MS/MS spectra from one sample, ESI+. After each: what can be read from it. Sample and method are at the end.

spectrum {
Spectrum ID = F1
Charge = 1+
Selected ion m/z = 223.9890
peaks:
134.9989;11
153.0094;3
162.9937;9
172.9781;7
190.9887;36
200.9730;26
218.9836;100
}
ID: Reads as metal adduct ion. Estimated probability 0.58. tR 33 s.

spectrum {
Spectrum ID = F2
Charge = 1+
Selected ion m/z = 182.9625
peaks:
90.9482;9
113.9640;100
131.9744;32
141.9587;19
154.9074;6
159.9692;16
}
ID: Reads as inorganic or metal-containing ion. Estimated probability 0.80. tR 33 s.

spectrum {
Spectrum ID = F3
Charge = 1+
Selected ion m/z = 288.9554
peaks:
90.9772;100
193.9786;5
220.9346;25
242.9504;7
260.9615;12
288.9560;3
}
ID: Reads as inorganic or metal-containing ion. Estimated probability 0.65. tR 33 s.

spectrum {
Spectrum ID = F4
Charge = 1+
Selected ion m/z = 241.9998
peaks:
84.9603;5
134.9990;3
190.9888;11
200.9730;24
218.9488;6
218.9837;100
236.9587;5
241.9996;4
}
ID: Reads as inorganic or metal-containing ion. Estimated probability 0.80. tR 33 s.

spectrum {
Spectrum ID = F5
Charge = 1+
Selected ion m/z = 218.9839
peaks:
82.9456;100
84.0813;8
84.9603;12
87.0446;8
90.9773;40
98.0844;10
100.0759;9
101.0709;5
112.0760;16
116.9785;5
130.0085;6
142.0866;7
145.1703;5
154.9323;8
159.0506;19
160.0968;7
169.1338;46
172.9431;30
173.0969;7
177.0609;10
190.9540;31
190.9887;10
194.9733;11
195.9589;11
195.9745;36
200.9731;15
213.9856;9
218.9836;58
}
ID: Reads as inorganic or metal-containing ion. This scan alone may not settle the call. Estimated probability 0.78. tR 34 s.

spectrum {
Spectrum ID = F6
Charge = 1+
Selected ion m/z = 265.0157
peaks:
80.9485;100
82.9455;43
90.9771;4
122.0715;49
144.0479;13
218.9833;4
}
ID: Reads as inorganic or metal-containing ion. Estimated probability 0.80. tR 34 s.

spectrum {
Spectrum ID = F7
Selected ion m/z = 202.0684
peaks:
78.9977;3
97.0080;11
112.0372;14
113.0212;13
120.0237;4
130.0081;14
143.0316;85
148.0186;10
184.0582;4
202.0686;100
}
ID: Tentatively Glucosamine, NC1C(O)OC(CO)C(O)C1O (C6H13NO5, [M+Na]+). Class: Organooxygen compounds. Estimated probability 0.59. tR 35 s.
Peak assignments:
  202.0686 precursor
  184.0582 C6H11NNaO4+
  143.0316 C4H8NaO4+
  113.0212 C3H6NaO3+
  112.0372 C3H7NNaO2+
Possible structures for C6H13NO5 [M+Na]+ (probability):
  Glucosamine, NC1C(O)OC(CO)C(O)C1O 59%
  2-amino-3,4,5,6-tetrahydroxyhexanal, NC(C=O)C(O)C(O)C(O)CO 10%
  other 31%

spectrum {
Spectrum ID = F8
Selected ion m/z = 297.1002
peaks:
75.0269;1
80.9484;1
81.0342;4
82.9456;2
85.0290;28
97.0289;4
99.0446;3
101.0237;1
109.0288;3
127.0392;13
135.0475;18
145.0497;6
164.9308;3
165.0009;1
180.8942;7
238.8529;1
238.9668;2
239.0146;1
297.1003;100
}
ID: Ranked ion formulas (unconfirmed): C11H21O7S+, score 0.67. Top candidate: [M+H]+ of C11H20O7S. Assuming C11H21O7S+: peaks explained: 165.0009 C8H5O2S+, 145.0497 C6H9O4+, 135.0475 C5H11O2S+, 127.0392 C6H7O3+, 109.0288 C6H5O2+, 99.0446 C5H7O2+, 97.0289 C5H5O2+, 85.0290 C4H5O2+, 81.0342 C5H5O+. Precursor loses C6H10O5 to 135.0475. tR 35 s.

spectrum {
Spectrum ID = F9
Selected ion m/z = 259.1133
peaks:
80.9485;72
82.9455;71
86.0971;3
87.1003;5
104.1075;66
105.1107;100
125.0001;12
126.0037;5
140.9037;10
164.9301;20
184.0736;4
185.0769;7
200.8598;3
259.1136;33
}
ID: Best ion formula, uncertain: C8H21NO6P+. What was isolated is the M+1 isotope of that ion. tR 35 s.

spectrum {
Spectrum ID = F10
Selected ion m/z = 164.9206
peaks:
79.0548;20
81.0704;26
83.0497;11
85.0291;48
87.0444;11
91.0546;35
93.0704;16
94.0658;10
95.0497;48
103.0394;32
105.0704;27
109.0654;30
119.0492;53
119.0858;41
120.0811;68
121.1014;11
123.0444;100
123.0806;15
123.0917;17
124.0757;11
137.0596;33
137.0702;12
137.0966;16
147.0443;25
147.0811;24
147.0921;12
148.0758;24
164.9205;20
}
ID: No confident match or formula. tR 36 s.

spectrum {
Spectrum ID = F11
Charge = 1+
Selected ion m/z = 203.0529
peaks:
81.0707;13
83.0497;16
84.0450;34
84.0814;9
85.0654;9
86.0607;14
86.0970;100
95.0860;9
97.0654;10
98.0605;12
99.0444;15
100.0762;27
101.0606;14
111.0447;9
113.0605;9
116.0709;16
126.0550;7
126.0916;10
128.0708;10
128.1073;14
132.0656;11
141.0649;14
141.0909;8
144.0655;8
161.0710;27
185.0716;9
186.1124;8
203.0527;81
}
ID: Low-mass fragments fit 126.0550 C6H8NO2+, 98.0605 C5H8NO+, 84.0450 C4H6NO+. tR 37 s.

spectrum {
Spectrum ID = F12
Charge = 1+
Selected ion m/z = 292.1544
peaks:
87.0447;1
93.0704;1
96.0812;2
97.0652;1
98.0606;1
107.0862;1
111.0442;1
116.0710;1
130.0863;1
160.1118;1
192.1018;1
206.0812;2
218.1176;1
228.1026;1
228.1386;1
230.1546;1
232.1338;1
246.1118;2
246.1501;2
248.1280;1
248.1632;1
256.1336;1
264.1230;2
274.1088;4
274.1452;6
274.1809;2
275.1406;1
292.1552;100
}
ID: Likely formula C16H21NO4 ([M+H]+, ion C16H22NO4+). Estimated probability 0.72. tR 38 s.
Peak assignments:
  292.1552 precursor
  274.1452 C16H20NO3+
  264.1230 C14H18NO4+
  256.1336 C16H18NO2+
  248.1280 C14H18NO3+
  246.1501 C15H20NO2+
  232.1338 C14H18NO2+
  230.1546 C15H20NO+
  228.1386 C15H18NO+
  228.1026 C14H14NO2+
  218.1176 C13H16NO2+
  206.0812 C11H12NO3+
  192.1018 C11H14NO2+
  160.1118 C11H14N+
  130.0863 C6H12NO2+
  116.0710 C5H10NO2+
  111.0442 C6H7O2+
  107.0862 C8H11+
  98.0606 C5H8NO+
  97.0652 C6H9O+
  96.0812 C6H10N+
  93.0704 C7H9+
  87.0447 C4H7O2+

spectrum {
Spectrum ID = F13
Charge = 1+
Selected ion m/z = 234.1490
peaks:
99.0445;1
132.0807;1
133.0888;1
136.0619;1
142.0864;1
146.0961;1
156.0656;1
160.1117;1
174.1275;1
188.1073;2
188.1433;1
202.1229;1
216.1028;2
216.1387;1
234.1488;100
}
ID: The ion is C14H20NO2+. Estimated probability 1.00. tR 39 s.
Peak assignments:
  234.1488 precursor
  216.1387 C14H18NO+
  202.1229 C13H16NO+
  188.1433 C13H18N+
  188.1073 C12H14NO+
  174.1275 C12H16N+
  160.1117 C11H14N+
  146.0961 C10H12N+
  142.0864 C7H12NO2+
  132.0807 C9H10N+
  99.0445 C5H7O2+

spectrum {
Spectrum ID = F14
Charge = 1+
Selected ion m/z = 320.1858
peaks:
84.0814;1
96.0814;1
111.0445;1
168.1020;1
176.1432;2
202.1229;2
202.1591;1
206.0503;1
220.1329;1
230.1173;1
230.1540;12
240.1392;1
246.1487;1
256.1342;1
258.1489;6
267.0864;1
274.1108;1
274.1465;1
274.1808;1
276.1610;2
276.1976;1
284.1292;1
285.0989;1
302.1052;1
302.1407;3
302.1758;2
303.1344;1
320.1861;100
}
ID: Best ion formula, uncertain: C18H26NO4+. Estimated probability 0.85. tR 41 s.
Peak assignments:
  320.1861 precursor
  302.1758 C18H24NO3+
  276.1976 C17H26NO2+
  276.1610 C16H22NO3+
  274.1808 C17H24NO2+
  258.1489 C16H20NO2+
  256.1342 C16H18NO2+
  246.1487 C15H20NO2+
  240.1392 C16H18NO+
  230.1540 C15H20NO+
  230.1173 C14H16NO2+
  220.1329 C13H18NO2+
  202.1591 C14H20N+
  202.1229 C13H16NO+
  176.1432 C12H18N+
  168.1020 C9H14NO2+
  111.0445 C6H7O2+
  96.0814 C6H10N+
  84.0814 C5H10N+

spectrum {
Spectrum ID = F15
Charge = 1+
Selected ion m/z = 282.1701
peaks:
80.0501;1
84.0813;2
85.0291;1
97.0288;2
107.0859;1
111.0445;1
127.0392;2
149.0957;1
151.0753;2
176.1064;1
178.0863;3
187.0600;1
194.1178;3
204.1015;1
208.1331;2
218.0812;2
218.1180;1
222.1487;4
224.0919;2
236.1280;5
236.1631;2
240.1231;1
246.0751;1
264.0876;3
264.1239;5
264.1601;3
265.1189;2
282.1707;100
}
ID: Likely formula C15H23NO4 ([M+H]+, ion C15H24NO4+). Estimated probability 0.71. tR 41 s.
Peak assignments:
  282.1707 precursor
  264.1601 C15H22NO3+
  240.1231 C12H18NO4+
  236.1280 C13H18NO3+
  224.0919 C11H14NO4+
  222.1487 C13H20NO2+
  218.1180 C13H16NO2+
  208.1331 C12H18NO2+
  194.1178 C11H16NO2+
  178.0863 C10H12NO2+
  151.0753 C9H11O2+
  149.0957 C10H13O+
  127.0392 C6H7O3+
  111.0445 C6H7O2+
  107.0859 C8H11+
  97.0288 C5H5O2+
  85.0291 C4H5O2+
  84.0813 C5H10N+
  80.0501 C5H6N+

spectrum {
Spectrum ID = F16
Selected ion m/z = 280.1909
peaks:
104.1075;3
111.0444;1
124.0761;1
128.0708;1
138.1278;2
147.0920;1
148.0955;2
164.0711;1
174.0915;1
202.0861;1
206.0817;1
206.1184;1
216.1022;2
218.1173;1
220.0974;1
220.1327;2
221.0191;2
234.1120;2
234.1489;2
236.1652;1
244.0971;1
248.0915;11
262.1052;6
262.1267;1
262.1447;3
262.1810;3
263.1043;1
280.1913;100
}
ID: The ion is C16H26NO3+. This ion alone may not settle the call. tR 41 s.

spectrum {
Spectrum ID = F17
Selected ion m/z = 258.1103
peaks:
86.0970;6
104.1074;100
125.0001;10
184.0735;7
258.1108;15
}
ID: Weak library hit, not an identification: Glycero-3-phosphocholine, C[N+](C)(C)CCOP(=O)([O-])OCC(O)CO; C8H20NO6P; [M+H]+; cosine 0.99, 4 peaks. Ranked ion formulas (unconfirmed): C8H21NO6P+, score 0.61; C10H21KNO4+, score 0.10. Assuming C8H21NO6P+: fragments: 184.0735 C5H15NO4P+, 125.0001 C2H6O4P+, 104.1074 C5H14NO+, 86.0970 C5H12N+. tR 42 s.

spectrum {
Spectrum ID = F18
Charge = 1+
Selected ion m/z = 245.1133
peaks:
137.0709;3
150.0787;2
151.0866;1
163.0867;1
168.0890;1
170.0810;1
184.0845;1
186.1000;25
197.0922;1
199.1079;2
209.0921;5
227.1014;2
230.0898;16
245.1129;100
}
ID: [M+H]+ of C10H16N2O5, probably Palythine, COC1=C(NCC(=O)O)CC(O)(CO)CC1=N. Class: Carboxylic acids and derivatives. Estimated probability 0.79. tR 42 s.
Peak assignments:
  245.1129 precursor
  230.0898 C9H14N2O5+•
  209.0921 C10H13N2O3+
  199.1079 C9H15N2O3+
  197.0922 C9H13N2O3+
  151.0866 C8H11N2O+
  137.0709 C7H9N2O+
Possible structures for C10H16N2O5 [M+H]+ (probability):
  Palythine, COC1=C(NCC(=O)O)CC(O)(CO)CC1=N 79%
  other 21%

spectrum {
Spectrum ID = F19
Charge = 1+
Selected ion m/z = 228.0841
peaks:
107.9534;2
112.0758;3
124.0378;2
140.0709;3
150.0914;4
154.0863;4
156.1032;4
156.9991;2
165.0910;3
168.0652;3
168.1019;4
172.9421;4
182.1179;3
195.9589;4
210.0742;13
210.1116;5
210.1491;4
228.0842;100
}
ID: Best ion formula, uncertain: C8H15NNaO5+. Estimated probability 0.70. tR 46 s.
Peak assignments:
  228.0842 precursor
  210.0742 C8H13NNaO4+
  168.0652 C8H10NO3+
  154.0863 C8H12NO2+
  140.0709 C7H10NO2+
  124.0378 C4H7NNaO2+
  112.0758 C6H10NO+

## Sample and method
Source given for the study: environmental samples
Acquired on: Q Exactive
Preparation in this study: Seawater dissolved organic matter extracted on PPL solid-phase cartridges; non-targeted LC-MS/MS on a Q Exactive.
Extract: PPL solid-phase extraction
Material: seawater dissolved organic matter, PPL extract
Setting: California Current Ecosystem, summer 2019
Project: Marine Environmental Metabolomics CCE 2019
